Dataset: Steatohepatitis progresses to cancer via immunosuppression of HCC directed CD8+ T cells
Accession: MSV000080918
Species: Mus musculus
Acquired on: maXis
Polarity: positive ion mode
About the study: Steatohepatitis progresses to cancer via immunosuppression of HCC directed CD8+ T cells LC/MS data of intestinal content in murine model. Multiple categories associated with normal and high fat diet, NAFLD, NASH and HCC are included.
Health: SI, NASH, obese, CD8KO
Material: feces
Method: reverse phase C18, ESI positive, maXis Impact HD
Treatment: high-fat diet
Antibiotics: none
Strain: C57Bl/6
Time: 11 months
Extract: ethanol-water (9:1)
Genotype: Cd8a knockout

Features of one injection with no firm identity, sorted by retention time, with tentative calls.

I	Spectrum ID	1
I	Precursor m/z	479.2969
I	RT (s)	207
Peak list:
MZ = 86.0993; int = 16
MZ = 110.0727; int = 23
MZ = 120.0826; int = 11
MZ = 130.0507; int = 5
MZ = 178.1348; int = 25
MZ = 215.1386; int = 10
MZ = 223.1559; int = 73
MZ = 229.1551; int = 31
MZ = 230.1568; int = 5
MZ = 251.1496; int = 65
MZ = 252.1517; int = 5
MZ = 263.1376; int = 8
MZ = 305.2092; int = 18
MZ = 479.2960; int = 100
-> By mass alone: 130.0507 C5H8NO3+. No formula scored well. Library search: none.

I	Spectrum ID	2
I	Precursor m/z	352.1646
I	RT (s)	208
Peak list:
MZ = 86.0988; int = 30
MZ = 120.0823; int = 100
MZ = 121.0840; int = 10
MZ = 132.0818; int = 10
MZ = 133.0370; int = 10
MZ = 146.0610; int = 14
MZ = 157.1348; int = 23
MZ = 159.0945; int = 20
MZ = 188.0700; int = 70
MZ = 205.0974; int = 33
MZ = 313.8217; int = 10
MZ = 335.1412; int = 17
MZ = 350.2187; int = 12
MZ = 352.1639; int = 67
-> By mass alone: 157.1348 C8H17N2O+, 132.0818 C9H10N+. No formula scored well. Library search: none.

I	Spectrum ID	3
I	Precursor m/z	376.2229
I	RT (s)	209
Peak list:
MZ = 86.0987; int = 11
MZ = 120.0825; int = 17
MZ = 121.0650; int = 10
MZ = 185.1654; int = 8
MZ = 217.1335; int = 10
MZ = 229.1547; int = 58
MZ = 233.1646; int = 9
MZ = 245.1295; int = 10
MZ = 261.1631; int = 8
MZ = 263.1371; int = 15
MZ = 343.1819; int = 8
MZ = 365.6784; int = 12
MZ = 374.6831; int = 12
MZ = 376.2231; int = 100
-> C20H30N3O4+; most likely C20H29N3O4 as [M+H]+. No structure assigned.

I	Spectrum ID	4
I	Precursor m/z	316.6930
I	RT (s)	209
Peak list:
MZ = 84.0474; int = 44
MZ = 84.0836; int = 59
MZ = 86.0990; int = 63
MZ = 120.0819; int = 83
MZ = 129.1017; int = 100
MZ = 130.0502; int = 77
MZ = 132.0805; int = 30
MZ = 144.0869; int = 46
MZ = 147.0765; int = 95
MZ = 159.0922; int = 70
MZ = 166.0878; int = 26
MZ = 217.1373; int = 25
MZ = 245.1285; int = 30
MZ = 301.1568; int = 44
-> No formula scored well. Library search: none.

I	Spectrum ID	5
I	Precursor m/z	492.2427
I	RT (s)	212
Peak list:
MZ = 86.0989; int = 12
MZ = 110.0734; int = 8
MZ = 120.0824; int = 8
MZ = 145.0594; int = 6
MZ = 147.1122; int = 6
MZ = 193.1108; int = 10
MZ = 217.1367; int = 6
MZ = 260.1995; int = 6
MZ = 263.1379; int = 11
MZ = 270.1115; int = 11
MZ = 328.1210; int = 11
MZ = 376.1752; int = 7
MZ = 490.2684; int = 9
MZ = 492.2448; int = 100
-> No formula scored well. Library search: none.

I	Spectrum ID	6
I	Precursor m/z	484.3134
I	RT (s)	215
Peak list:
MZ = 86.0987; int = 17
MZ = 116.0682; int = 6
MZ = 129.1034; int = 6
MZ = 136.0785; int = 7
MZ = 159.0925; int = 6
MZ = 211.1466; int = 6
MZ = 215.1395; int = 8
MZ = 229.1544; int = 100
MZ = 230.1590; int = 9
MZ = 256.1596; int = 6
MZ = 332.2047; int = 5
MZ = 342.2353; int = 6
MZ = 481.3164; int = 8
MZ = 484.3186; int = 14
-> By mass alone: 159.0925 C10H11N2+, 129.1034 C6H13N2O+. No formula scored well. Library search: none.

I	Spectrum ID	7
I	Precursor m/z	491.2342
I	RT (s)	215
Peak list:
MZ = 86.0978; int = 22; annotation = C5H12N+
MZ = 104.0548; int = 17
MZ = 110.0724; int = 18; annotation = C5H8N3+
MZ = 116.0722; int = 18
MZ = 120.0823; int = 28; annotation = C8H10N+
MZ = 193.1076; int = 23; annotation = C8H17O5+
MZ = 201.1048; int = 12
MZ = 217.1336; int = 27; annotation = C13H17N2O+
MZ = 229.1003; int = 20
MZ = 245.1275; int = 17
MZ = 263.1385; int = 22
MZ = 360.1881; int = 11; annotation = C20H28N2O2S+•
MZ = 376.1737; int = 21
MZ = 491.2332; int = 100; annotation = C24H35N4O5S+ (precursor)
-> Tentative composition C24H35N4O5S+. A better scan would help confirm this.

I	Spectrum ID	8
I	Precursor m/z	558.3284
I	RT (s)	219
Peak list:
MZ = 86.0978; int = 5; annotation = C5H12N+
MZ = 171.1499; int = 4
MZ = 195.1094; int = 3
MZ = 199.1449; int = 4; annotation = C10H19N2O2+
MZ = 200.1446; int = 4
MZ = 215.1368; int = 4
MZ = 228.1322; int = 4
MZ = 229.1510; int = 3
MZ = 263.1392; int = 42
MZ = 264.1422; int = 5
MZ = 360.1926; int = 100; annotation = C19H26N3O4+
MZ = 361.1936; int = 19
MZ = 362.2006; int = 3
MZ = 558.3306; int = 23; annotation = C29H44N5O6+ (precursor)
-> Likely CC(C)C(N)C(=O)NC(C(=O)N1CCCC1C(=O)N1CCCC1C(=O)NC(Cc1ccccc1)C(=O)O)C(C)C or a close isomer (C29H43N5O6, [M+H]+). Likely class: Polypeptides.
Possible structures for C29H43N5O6 [M+H]+ (probability): CC(C)C(N)C(=O)NC(C(=O)N1CCCC1C(=O)N1CCCC1C(=O)NC(Cc1ccccc1)C(=O)O)C(C)C, p=76% | not listed, p=24%

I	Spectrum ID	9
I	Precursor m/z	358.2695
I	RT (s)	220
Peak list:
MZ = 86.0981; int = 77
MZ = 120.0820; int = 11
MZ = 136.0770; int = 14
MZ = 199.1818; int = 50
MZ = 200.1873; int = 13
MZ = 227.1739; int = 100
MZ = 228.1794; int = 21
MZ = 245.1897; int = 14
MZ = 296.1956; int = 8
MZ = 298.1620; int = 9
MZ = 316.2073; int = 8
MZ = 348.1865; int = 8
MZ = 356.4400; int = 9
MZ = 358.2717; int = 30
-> Tentative composition C18H36N3O4+. A better scan would help confirm this.

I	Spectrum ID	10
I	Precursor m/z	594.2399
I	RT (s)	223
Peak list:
MZ = 126.0243; int = 23
MZ = 227.1415; int = 23
MZ = 326.2099; int = 22
MZ = 335.2353; int = 45
MZ = 337.2526; int = 37; annotation = C24H33O+
MZ = 460.2522; int = 32; annotation = C23H40O7S+•
MZ = 462.2661; int = 100
MZ = 463.2722; int = 31
MZ = 478.2614; int = 92
MZ = 480.2777; int = 48
MZ = 481.2804; int = 20
MZ = 496.2695; int = 41; annotation = C26H40O9+•
MZ = 498.2875; int = 52
MZ = 514.2851; int = 39; annotation = C26H44NO7S+ (SO3 lost)
-> Tentative composition C26H44NO10S2+. Likely class: Steroids and steroid derivatives.

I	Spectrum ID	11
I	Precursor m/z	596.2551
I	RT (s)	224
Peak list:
MZ = 126.0227; int = 11; annotation = C2H8NO3S+
MZ = 208.0655; int = 9; annotation = C7H14NO4S+
MZ = 227.1436; int = 8; annotation = C16H19O+
MZ = 319.2431; int = 8; annotation = C24H31+
MZ = 337.2528; int = 29; annotation = C24H33O+
MZ = 460.2520; int = 9
MZ = 462.2670; int = 100
MZ = 463.2717; int = 26
MZ = 478.2615; int = 17
MZ = 480.2785; int = 69
MZ = 481.2823; int = 22
MZ = 496.2727; int = 11
MZ = 498.2878; int = 63
MZ = 499.2911; int = 15
-> [M+H]+ of C26H45NO10S2; a weak lead is 3-Sulfocholyltaurine, CC(CCC(=O)NCCS(=O)(=O)O)C1CCC2C3C(O)CC4CC(OS(=O)(=O)O)CCC4(C)C3CC(O)C12C or something close to it. Likely class: Steroids and steroid derivatives.
Possible structures for C26H45NO10S2 [M+H]+ (probability): 3-Sulfocholyltaurine, CC(CCC(=O)NCCS(=O)(=O)O)C1CCC2C3C(O)CC4CC(OS(=O)(=O)O)CCC4(C)C3CC(O)C12C, p=32% | CC(CCC(=O)NCCS(=O)(=O)O)C1CCC2C3C(OS(=O)(=O)O)CC4CC(O)CCC4(C)C3CC(O)C12C, p=7% | CC(CCC(=O)NCCS(=O)(=O)O)C1CCC2C3C(OS(=O)(=O)O)C(O)C4CC(O)CCC4(C)C3CCC12C, p=3% | not listed, p=58%

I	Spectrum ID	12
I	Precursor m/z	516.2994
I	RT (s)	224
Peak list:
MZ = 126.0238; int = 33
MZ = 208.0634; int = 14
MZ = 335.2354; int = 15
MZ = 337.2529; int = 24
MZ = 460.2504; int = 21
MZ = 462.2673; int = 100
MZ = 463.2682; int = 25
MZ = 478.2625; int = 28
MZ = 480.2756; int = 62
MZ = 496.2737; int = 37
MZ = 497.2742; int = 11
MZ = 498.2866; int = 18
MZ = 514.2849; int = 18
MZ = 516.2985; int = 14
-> Composition C26H46NO7S+; not identified further. A better scan would help confirm this.

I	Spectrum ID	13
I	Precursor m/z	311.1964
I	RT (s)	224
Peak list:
MZ = 103.0789; int = 8
MZ = 110.0730; int = 8
MZ = 120.0685; int = 11; annotation = C7H8N2+•
MZ = 121.0994; int = 8
MZ = 148.0795; int = 8
MZ = 168.1388; int = 100; annotation = C10H18NO+
MZ = 169.1442; int = 8
MZ = 194.1222; int = 9
MZ = 196.1337; int = 83; annotation = C11H18NO2+
MZ = 197.1367; int = 14
MZ = 253.1481; int = 9
MZ = 269.1437; int = 10
MZ = 270.1710; int = 8; annotation = C14H24NO4+ (C2H3N lost)
MZ = 295.1334; int = 8
-> C16H27N2O4+; most likely C16H26N2O4 as [M+H]+. No structure assigned. Likely class: Carboxylic acids and derivatives.

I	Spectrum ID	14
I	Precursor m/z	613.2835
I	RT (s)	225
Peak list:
MZ = 227.1434; int = 16; annotation = C16H19O+
MZ = 229.1517; int = 17
MZ = 337.2493; int = 27; annotation = C19H33N2O3+
MZ = 461.7780; int = 17
MZ = 462.2659; int = 100
MZ = 463.2677; int = 30
MZ = 480.2794; int = 27
MZ = 484.2513; int = 19; annotation = C25H40O7S+•
MZ = 498.2896; int = 57
MZ = 499.2914; int = 17
MZ = 516.1817; int = 15
MZ = 516.3057; int = 15; annotation = C25H44N2O9+•
MZ = 533.3226; int = 37; annotation = C26H47NO10+•
MZ = 613.2780; int = 16; annotation = C26H49N2O10S2+ (precursor)
-> Tentative composition C26H49N2O10S2+.
Possible structures for C26H45NO10S2 [M+NH4]+ (probability): 3-Sulfocholyltaurine, CC(CCC(=O)NCCS(=O)(=O)O)C1CCC2C3C(O)CC4CC(OS(=O)(=O)O)CCC4(C)C3CC(O)C12C, p=7% | CC(CCC(=O)NCCS(=O)(=O)O)C1CCC2C3C(OS(=O)(=O)O)CC4CC(O)CCC4(C)C3CC(O)C12C, p=4% | CC(CCC(=O)NCCS(=O)(=O)O)C1CCC2C3C(OS(=O)(=O)O)C(O)C4CC(O)CCC4(C)C3CCC12C, p=3% | not listed, p=86%

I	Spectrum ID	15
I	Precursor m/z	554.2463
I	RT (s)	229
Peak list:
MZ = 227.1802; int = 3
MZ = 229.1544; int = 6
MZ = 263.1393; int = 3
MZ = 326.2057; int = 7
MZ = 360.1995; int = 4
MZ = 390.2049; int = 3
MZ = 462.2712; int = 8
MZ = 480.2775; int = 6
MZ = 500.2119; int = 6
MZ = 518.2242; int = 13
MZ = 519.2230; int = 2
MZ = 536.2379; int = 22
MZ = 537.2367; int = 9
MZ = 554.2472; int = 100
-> Losses from the precursor: H2O to 536.2379. No formula scored well. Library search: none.

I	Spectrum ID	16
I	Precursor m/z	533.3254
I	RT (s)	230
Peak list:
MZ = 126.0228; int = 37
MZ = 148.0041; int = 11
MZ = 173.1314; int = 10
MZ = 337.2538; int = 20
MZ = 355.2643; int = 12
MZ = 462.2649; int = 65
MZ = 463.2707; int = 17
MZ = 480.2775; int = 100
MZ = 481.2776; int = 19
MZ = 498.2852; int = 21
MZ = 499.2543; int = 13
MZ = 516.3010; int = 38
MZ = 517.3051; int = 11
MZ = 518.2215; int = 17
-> C26H49N2O7S+; most likely C26H45NO7S as [M+NH4]+. No structure assigned.

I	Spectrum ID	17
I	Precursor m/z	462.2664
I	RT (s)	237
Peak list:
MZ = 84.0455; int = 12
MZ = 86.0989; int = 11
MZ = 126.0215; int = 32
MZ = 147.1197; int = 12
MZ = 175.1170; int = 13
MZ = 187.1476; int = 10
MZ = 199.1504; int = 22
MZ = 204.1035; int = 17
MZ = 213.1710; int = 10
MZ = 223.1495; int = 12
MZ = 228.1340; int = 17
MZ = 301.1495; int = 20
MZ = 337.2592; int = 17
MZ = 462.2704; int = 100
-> Tentative composition C26H40NO4S+. A better scan would help confirm this.

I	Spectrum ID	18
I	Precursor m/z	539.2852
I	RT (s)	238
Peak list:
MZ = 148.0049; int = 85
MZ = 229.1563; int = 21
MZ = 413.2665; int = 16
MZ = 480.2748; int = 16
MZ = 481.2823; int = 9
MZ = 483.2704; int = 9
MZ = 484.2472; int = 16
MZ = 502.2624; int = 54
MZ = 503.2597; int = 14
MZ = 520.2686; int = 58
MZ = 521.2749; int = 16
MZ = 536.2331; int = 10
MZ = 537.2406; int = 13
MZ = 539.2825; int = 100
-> C26H45NNaO7S+; most likely C26H45NO7S as [M+Na]+. No structure assigned. Likely class: Steroids and steroid derivatives. The selected precursor is its M+1 isotope peak.

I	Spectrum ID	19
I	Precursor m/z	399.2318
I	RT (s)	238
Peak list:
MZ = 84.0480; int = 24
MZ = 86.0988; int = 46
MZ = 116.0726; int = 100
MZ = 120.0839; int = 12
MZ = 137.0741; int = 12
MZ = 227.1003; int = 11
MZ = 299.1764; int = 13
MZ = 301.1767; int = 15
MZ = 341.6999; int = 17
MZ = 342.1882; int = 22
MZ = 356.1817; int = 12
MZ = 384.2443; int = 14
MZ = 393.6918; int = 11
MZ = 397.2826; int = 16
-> No formula scored well. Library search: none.

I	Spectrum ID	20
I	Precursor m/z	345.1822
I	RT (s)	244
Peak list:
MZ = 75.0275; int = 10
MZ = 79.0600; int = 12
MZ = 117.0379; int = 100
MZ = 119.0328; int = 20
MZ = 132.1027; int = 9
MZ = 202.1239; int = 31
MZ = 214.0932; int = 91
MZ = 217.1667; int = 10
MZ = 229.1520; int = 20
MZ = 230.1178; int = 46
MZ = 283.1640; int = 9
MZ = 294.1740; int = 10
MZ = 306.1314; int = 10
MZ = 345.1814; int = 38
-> Tentative composition C19H25N2O4+. A better scan would help confirm this.

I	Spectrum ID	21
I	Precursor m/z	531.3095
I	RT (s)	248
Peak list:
MZ = 126.0232; int = 26; annotation = C2H8NO3S+
MZ = 335.2346; int = 60; annotation = C19H31N2O3+
MZ = 336.2414; int = 26; annotation = C19H32N2O3+•
MZ = 353.2503; int = 28; annotation = C24H33O2+
MZ = 411.2513; int = 24; annotation = C21H35N2O6+
MZ = 460.2519; int = 30; annotation = C26H38NO4S+ (H9NO3 lost)
MZ = 461.2549; int = 20
MZ = 462.2673; int = 28
MZ = 478.2612; int = 60
MZ = 480.2838; int = 26
MZ = 496.2732; int = 84; annotation = C26H42NO6S+ (H2O + NH3 lost)
MZ = 514.2833; int = 100; annotation = C26H44NO7S+ (NH3 lost)
MZ = 515.2891; int = 21
MZ = 531.3018; int = 20
-> Tentative composition C26H47N2O7S+. Likely class: Steroids and steroid derivatives.

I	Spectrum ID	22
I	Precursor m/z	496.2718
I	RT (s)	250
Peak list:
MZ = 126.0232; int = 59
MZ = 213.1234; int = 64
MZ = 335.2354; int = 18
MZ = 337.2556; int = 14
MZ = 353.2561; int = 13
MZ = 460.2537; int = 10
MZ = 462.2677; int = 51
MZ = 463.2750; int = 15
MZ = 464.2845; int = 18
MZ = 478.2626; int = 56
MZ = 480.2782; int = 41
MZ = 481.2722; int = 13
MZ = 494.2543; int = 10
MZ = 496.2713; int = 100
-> Losses from the precursor: H2O to 478.2626, 2 H2O to 460.2537. No formula scored well. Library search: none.

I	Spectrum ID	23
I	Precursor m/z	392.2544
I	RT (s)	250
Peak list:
MZ = 86.0991; int = 38
MZ = 120.0819; int = 63; annotation = C8H10N+
MZ = 156.0800; int = 12
MZ = 199.1860; int = 21
MZ = 227.1322; int = 13; annotation = C15H17NO+•
MZ = 227.1775; int = 8; annotation = C12H23N2O2+
MZ = 233.1646; int = 71
MZ = 234.1629; int = 19; annotation = C15H22O2+•
MZ = 245.1871; int = 11; annotation = C12H25N2O3+
MZ = 261.1609; int = 100; annotation = C15H21N2O2+
MZ = 262.1624; int = 12
MZ = 354.2491; int = 10
MZ = 390.2285; int = 9
MZ = 392.2516; int = 40; annotation = C21H34N3O4+ (precursor)
-> C21H34N3O4+; most likely C21H33N3O4 as [M+H]+. No structure assigned.
Possible structures for C21H33N3O4 [M+H]+ (probability): Phe-Ile-Leu, CCC(C)C(NC(=O)C(N)Cc1ccccc1)C(=O)NC(CC(C)C)C(=O)O, p=16% | Phe-Leu-Leu, CC(C)CC(NC(=O)C(CC(C)C)NC(=O)C(N)Cc1ccccc1)C(=O)O, p=15% | Leu-Phe-Leu, CC(C)CC(N)C(=O)NC(Cc1ccccc1)C(=O)NC(CC(C)C)C(=O)O, p=8% | Phe-Leu-Ile, CCC(C)C(NC(=O)C(CC(C)C)NC(=O)C(N)Cc1ccccc1)C(=O)O, p=6% | Phe-Ile-Ile, CCC(C)C(NC(=O)C(NC(=O)C(N)Cc1ccccc1)C(C)CC)C(=O)O, p=3% | not listed, p=52%

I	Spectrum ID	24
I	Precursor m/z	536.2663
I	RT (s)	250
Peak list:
MZ = 126.0230; int = 7; annotation = C2H8NO3S+
MZ = 148.0051; int = 61; annotation = C2H7NNaO3S+
MZ = 337.2527; int = 9
MZ = 411.2489; int = 32
MZ = 412.2537; int = 6
MZ = 462.2782; int = 8; annotation = C25H43NaO4S+•
MZ = 480.2670; int = 11
MZ = 496.2711; int = 7
MZ = 498.2813; int = 12
MZ = 518.2558; int = 28; annotation = C26H41NNaO6S+ (H2O lost)
MZ = 519.2591; int = 10
MZ = 533.2824; int = 9
MZ = 534.2235; int = 9
MZ = 536.2653; int = 100; annotation = C26H43NNaO7S+ (precursor)
-> C26H43NNaO7S+; most likely C26H43NO7S as [M+Na]+. No structure assigned. Likely class: Steroids and steroid derivatives.

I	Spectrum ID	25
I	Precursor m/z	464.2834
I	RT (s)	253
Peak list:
MZ = 121.1003; int = 6
MZ = 126.0232; int = 12; annotation = C2H8NO3S+
MZ = 135.1186; int = 8
MZ = 161.1335; int = 12; annotation = C12H17+
MZ = 189.1653; int = 5; annotation = C14H21+
MZ = 199.1489; int = 10; annotation = C15H19+
MZ = 201.1668; int = 6
MZ = 208.0630; int = 6
MZ = 215.1795; int = 7; annotation = C16H23+
MZ = 243.2105; int = 5
MZ = 337.2461; int = 5; annotation = C20H35NOS+•
MZ = 339.2707; int = 10; annotation = C24H35O+
MZ = 462.2675; int = 20
MZ = 464.2829; int = 100; annotation = C26H42NO4S+ (precursor)
-> Composition C26H42NO4S+; not identified further. Likely class: Steroids and steroid derivatives.

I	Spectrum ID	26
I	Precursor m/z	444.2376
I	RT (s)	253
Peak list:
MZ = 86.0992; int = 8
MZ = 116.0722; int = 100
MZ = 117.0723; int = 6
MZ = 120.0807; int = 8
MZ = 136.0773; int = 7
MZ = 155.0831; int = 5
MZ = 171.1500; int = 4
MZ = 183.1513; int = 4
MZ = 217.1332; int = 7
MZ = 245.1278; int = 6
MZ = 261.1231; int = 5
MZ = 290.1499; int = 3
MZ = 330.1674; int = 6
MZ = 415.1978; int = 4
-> Tentative composition C25H34NO6+. A better scan would help confirm this. Some main peaks are unassigned, so the spectrum may be mixed.

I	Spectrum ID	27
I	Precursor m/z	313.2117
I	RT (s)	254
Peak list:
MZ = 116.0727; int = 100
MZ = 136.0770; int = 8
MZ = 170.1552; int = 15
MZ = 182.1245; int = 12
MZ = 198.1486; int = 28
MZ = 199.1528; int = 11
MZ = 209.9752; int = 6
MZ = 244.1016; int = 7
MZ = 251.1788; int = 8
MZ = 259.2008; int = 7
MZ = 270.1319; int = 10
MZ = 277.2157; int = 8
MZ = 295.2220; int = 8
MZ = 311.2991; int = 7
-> Tentative composition C16H29N2O4+. A better scan would help confirm this. Some main peaks are unassigned, so the spectrum may be mixed.

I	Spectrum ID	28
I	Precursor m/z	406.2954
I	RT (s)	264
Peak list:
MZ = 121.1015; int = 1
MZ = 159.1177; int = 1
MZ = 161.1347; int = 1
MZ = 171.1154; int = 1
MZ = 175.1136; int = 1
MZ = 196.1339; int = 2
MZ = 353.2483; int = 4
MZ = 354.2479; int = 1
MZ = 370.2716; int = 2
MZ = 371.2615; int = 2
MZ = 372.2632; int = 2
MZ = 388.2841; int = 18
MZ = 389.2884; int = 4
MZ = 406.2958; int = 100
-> Composition C24H40NO4+; not identified further. Another ion of the same compound would help confirm this.

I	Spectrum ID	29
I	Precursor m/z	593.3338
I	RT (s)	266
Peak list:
MZ = 180.1044; int = 4
MZ = 211.1183; int = 5; annotation = C8H19O6+
MZ = 213.1365; int = 3
MZ = 285.1580; int = 15; annotation = C12H21N4O4+
MZ = 286.1658; int = 5; annotation = C14H24NO5+
MZ = 343.1653; int = 75; annotation = C19H23N2O4+
MZ = 344.1732; int = 90; annotation = C19H24N2O4+•
MZ = 345.1796; int = 28; annotation = C14H25N4O6+
MZ = 346.1811; int = 3
MZ = 468.2492; int = 14; annotation = C26H34N3O5+
MZ = 469.2580; int = 14; annotation = C26H35N3O5+•
MZ = 470.2649; int = 15; annotation = C26H36N3O5+
MZ = 591.3169; int = 20
MZ = 593.3336; int = 100; annotation = C33H45N4O6+ (precursor)
-> C33H45N4O6+; most likely C33H44N4O6 as [M+H]+. No structure assigned. Likely class: Tetrapyrroles and derivatives.
Possible structures for C33H44N4O6 [M+H]+ (probability): CCC1=C(C)C(=O)NC1CC1=NC(=Cc2[nH]c(CC3NC(=O)C(CC)C3C)c(C)c2CCC(=O)O)C(CCC(=O)O)=C1C (in silico), p=12% | CCC=C(C)C(Cc1[nH]c(C=C2N=C(CC3NC(=O)C(C)=C3CC)C(C)=C2CCC(=O)O)c(CCC(=O)O)c1C)NC=O, p=4% | not listed, p=84%
